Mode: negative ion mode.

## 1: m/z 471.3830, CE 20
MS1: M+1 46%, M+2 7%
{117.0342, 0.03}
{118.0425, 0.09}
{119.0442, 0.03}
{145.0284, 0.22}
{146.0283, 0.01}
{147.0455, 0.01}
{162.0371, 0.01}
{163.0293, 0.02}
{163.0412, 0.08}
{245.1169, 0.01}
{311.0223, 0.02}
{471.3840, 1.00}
Ion formula C31H51O3-; adduct and structure open. A better scan would help confirm this. RT = 296 s

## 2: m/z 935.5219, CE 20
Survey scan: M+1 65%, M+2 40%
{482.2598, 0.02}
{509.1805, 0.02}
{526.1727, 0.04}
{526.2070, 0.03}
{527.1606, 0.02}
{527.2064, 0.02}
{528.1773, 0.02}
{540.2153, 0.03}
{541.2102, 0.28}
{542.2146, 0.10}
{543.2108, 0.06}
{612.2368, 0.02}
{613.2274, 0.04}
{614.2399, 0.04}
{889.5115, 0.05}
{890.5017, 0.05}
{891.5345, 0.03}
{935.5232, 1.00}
Mass differences fit CO2 to 891.5345, CH3NO to 890.5017, CH2O2 to 889.5115. RT = 299 s

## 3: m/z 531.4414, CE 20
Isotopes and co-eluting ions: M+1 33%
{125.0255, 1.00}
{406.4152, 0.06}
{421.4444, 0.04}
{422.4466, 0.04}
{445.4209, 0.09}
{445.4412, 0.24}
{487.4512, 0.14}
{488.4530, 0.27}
Mass differences fit CO2 to 487.4512, C3H2O3 to 445.4412. RT = 301 s

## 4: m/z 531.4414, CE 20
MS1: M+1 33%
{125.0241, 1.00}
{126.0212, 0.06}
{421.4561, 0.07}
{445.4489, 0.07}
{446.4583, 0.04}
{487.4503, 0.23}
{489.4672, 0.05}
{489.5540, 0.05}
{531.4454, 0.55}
Ion C34H59O4-, likely [M-H]- of C34H60O4; structure open. A better scan would help confirm this. Estimated probability 0.85. RT = 301 s.
Assigned peaks: m/z 531.4454 C34H59O4- precursor; m/z 487.4503 C33H59O2-; m/z 125.0241 C6H5O3-
Structure candidates for C34H60O4 [M-H]-, most likely first: CCCCCCCCCCCCCCCCCCCCCCCCCCCC(=O)c1c(O)cc(O)cc1O (in silico), p=0.11; CCCCCCCCCCCCCCCCCCCCCCCCCCCC(=O)Oc1cc(O)cc(O)c1 (in silico), p=0.06; not listed, p=0.83

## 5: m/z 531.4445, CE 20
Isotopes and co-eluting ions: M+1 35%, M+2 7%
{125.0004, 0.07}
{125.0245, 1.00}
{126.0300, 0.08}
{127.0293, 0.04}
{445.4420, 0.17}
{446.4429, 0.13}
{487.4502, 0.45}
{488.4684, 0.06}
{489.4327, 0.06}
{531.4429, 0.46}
Ion C34H59O4-, likely [M-H]- of C34H60O4; structure open. Estimated probability 0.87. RT = 302 s.
Assigned peaks: m/z 531.4429 C34H59O4- precursor; m/z 489.4327 C32H57O3-; m/z 487.4502 C33H59O2-; m/z 445.4420 C31H57O-; m/z 125.0245 C6H5O3-
Structure candidates for C34H60O4 [M-H]-, most likely first: CCCCCCCCCCCCCCCCCCCCCCCCCCCC(=O)c1c(O)cc(O)cc1O (in silico), p=0.13; CCCCCCCCCCCCCCCCCCCCCCCCCCCC(=O)Oc1cc(O)cc(O)c1 (in silico), p=0.07; not listed, p=0.80

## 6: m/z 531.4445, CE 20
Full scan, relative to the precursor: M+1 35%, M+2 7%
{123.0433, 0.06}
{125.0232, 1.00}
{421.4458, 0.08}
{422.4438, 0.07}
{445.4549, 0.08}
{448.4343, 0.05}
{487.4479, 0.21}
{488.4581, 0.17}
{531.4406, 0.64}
Ion formula C34H59O4-; adduct and structure open. A better scan would help confirm this. RT = 302 s

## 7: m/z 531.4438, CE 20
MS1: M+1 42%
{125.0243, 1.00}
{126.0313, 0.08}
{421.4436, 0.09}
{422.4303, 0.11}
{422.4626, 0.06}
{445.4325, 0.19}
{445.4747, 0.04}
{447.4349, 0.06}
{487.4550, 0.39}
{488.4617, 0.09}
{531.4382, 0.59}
Ion C34H59O4-, likely [M-H]- of C34H60O4; structure open. A better scan would help confirm this. Estimated probability 0.85. RT = 303 s.
Assigned peaks: m/z 531.4382 C34H59O4- precursor; m/z 487.4550 C33H59O2-; m/z 125.0243 C6H5O3-
Structure candidates for C34H60O4 [M-H]-, most likely first: CCCCCCCCCCCCCCCCCCCCCCCCCCCC(=O)c1c(O)cc(O)cc1O (in silico), p=0.11; CCCCCCCCCCCCCCCCCCCCCCCCCCCC(=O)Oc1cc(O)cc(O)c1 (in silico), p=0.06; not listed, p=0.83

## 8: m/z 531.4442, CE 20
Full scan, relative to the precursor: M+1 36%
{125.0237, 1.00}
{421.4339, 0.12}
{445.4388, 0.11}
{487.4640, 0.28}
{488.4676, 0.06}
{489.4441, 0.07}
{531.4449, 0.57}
Ion C34H59O4-, likely [M-H]- of C34H60O4; structure open. A better scan would help confirm this. Estimated probability 0.85. RT = 303 s.
Assigned peaks: m/z 531.4449 C34H59O4- precursor; m/z 445.4388 C31H57O-; m/z 125.0237 C6H5O3-
Structure candidates for C34H60O4 [M-H]-, most likely first: CCCCCCCCCCCCCCCCCCCCCCCCCCCC(=O)c1c(O)cc(O)cc1O (in silico), p=0.11; CCCCCCCCCCCCCCCCCCCCCCCCCCCC(=O)Oc1cc(O)cc(O)c1 (in silico), p=0.06; not listed, p=0.83

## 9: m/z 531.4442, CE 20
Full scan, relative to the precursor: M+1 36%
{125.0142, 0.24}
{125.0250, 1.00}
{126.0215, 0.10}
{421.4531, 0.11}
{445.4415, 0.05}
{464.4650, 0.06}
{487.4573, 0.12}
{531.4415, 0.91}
Ion C34H59O4-, likely [M-H]- of C34H60O4; structure open. A better scan would help confirm this. Estimated probability 0.85. RT = 303 s.
Assigned peaks: m/z 531.4415 C34H59O4- precursor; m/z 445.4415 C31H57O-; m/z 125.0250 C6H5O3-
Structure candidates for C34H60O4 [M-H]-, most likely first: CCCCCCCCCCCCCCCCCCCCCCCCCCCC(=O)c1c(O)cc(O)cc1O (in silico), p=0.11; CCCCCCCCCCCCCCCCCCCCCCCCCCCC(=O)Oc1cc(O)cc(O)c1 (in silico), p=0.06; not listed, p=0.83

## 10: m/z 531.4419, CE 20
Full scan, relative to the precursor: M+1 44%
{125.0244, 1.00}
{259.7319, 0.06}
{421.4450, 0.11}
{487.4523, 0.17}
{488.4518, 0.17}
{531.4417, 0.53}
Ion C34H59O4-, likely [M-H]- of C34H60O4; structure open. A better scan would help confirm this. Estimated probability 0.85. RT = 303 s.
Assigned peaks: m/z 531.4417 C34H59O4- precursor; m/z 487.4523 C33H59O2-; m/z 125.0244 C6H5O3-
Structure candidates for C34H60O4 [M-H]-, most likely first: CCCCCCCCCCCCCCCCCCCCCCCCCCCC(=O)c1c(O)cc(O)cc1O (in silico), p=0.11; CCCCCCCCCCCCCCCCCCCCCCCCCCCC(=O)Oc1cc(O)cc(O)c1 (in silico), p=0.06; not listed, p=0.83

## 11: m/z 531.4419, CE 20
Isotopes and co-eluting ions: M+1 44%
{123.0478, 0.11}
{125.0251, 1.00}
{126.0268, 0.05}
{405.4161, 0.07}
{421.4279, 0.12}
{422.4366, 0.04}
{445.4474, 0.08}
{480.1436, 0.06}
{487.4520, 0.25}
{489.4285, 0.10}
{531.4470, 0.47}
Ion formula probably C34H59O4-. A better scan would help confirm this. Estimated probability 0.72. RT = 304 s.
Assigned peaks: m/z 531.4470 C34H59O4- precursor; m/z 489.4285 C32H57O3-; m/z 487.4520 C33H59O2-; m/z 125.0251 C6H5O3-

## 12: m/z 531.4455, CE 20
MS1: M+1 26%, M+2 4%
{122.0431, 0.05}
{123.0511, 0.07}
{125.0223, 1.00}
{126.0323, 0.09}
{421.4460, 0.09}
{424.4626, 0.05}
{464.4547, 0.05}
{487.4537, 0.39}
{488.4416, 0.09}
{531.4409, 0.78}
Ion formula C34H59O4-; adduct and structure open. A better scan would help confirm this. RT = 304 s

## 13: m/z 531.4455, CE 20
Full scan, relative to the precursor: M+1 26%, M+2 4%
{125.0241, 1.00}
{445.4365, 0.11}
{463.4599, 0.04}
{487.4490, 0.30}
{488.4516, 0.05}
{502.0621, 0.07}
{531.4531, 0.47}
Ion C34H59O4-, likely [M-H]- of C34H60O4; structure open. A better scan would help confirm this. Estimated probability 0.85. RT = 304 s.
Assigned peaks: m/z 125.0241 C6H5O3-
Structure candidates for C34H60O4 [M-H]-, most likely first: CCCCCCCCCCCCCCCCCCCCCCCCCCCC(=O)c1c(O)cc(O)cc1O (in silico), p=0.11; CCCCCCCCCCCCCCCCCCCCCCCCCCCC(=O)Oc1cc(O)cc(O)c1 (in silico), p=0.06; not listed, p=0.83

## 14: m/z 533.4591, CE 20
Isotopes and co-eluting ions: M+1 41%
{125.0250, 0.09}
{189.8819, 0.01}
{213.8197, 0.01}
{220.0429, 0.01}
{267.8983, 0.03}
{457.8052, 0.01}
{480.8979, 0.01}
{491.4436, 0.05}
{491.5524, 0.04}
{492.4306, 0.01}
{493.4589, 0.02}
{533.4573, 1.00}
Ion formula probably C34H61O4-. A better scan would help confirm this. RT = 308 s

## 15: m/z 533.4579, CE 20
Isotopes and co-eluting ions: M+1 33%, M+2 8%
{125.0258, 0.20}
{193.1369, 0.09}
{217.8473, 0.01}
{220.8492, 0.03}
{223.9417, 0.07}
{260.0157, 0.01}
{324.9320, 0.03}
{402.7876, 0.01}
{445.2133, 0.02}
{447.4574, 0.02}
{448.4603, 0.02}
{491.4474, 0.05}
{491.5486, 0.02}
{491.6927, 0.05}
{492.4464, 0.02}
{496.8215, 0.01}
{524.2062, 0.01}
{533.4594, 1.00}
Ion formula probably C34H61O4-. A better scan would help confirm this. RT = 309 s

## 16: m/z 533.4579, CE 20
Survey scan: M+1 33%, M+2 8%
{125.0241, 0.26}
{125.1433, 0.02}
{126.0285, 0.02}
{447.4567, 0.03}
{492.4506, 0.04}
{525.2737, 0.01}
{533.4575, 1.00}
Ion C34H61O4-, likely [M-H]- of C34H62O4; structure open. A better scan would help confirm this. Estimated probability 0.84. RT = 309 s.
Assigned peaks: m/z 533.4575 C34H61O4- precursor; m/z 447.4567 C31H59O-; m/z 125.0241 C6H5O3-

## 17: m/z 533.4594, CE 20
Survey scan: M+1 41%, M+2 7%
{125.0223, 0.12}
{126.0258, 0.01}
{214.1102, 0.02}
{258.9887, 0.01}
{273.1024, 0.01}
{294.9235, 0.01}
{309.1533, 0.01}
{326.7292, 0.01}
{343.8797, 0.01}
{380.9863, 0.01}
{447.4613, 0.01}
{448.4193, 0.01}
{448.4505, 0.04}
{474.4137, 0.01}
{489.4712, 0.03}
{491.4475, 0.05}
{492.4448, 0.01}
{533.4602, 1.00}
Mass differences fit C2H2O to 491.4475, CO2 to 489.4712. RT = 309 s

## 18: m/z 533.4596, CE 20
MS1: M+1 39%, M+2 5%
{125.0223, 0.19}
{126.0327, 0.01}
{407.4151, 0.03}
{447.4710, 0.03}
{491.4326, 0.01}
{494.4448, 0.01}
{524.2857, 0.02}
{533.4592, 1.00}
Ion formula probably C34H61O4-. A better scan would help confirm this. RT = 310 s

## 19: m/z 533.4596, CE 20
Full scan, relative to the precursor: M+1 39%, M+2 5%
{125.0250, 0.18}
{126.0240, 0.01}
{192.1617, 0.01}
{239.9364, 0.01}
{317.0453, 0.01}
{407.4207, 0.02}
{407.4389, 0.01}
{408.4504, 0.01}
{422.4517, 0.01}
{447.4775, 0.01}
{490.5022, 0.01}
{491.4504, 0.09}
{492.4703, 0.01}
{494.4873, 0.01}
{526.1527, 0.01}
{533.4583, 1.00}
Ion C34H61O4-, likely [M-H]- of C34H62O4; structure open. A better scan would help confirm this. Estimated probability 0.84. RT = 310 s.
Assigned peaks: m/z 533.4583 C34H61O4- precursor; m/z 491.4504 C32H59O3-; m/z 125.0250 C6H5O3-

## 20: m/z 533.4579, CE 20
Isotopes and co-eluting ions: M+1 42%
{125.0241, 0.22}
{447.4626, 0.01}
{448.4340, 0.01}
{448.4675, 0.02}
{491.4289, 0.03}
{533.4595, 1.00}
Ion C34H61O4-, likely [M-H]- of C34H62O4; structure open. A better scan would help confirm this. Estimated probability 0.84. RT = 311 s.
Assigned peaks: m/z 533.4595 C34H61O4- precursor; m/z 125.0241 C6H5O3-

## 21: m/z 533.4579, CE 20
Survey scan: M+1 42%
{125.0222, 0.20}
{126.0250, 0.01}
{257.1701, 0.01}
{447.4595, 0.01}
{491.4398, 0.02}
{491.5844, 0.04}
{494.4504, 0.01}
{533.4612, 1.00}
Ion formula probably C34H61O4-. A better scan would help confirm this. RT = 311 s

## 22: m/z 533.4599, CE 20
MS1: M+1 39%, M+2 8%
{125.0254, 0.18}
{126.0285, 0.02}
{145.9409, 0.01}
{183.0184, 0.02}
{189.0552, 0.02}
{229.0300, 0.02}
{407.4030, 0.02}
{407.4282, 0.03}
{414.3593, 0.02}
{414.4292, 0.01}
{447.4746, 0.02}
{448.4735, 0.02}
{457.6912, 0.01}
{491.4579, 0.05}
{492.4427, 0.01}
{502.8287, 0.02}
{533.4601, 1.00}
Ion C34H61O4-, likely [M-H]- of C34H62O4; structure open. A better scan would help confirm this. Estimated probability 0.84. RT = 311 s.
Assigned peaks: m/z 533.4601 C34H61O4- precursor; m/z 407.4282 C28H55O-; m/z 125.0254 C6H5O3-

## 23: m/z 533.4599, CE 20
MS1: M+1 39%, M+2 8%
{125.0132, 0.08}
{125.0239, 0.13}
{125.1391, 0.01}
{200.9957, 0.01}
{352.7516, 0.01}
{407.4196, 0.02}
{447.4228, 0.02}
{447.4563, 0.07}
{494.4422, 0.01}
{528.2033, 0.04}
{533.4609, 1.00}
Ion C34H61O4-, likely [M-H]- of C34H62O4; structure open. A better scan would help confirm this. Estimated probability 0.84. RT = 311 s.
Assigned peaks: m/z 533.4609 C34H61O4- precursor; m/z 447.4563 C31H59O-; m/z 447.4228 C30H55O2-; m/z 125.0239 C6H5O3-

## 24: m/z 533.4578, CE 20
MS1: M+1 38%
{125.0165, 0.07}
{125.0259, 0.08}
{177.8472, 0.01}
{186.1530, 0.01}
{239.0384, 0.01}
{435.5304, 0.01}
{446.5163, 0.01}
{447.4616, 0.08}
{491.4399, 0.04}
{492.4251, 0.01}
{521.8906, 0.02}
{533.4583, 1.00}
Ion formula probably C34H61O4-. A better scan would help confirm this. RT = 312 s

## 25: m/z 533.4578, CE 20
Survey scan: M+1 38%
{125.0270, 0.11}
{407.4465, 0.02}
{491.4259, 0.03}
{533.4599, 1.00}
Ion formula probably C34H61O4-. A better scan would help confirm this. RT = 312 s

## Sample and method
Listed for the study as a whole: Arabidopsis thaliana, Oryza sativa, Solanum melongena, blank sample
Acquired on: Waters XEVO-G2QTOF
Title: A lipidome atlas in MS-DIAL 4 (Plants study)
Repository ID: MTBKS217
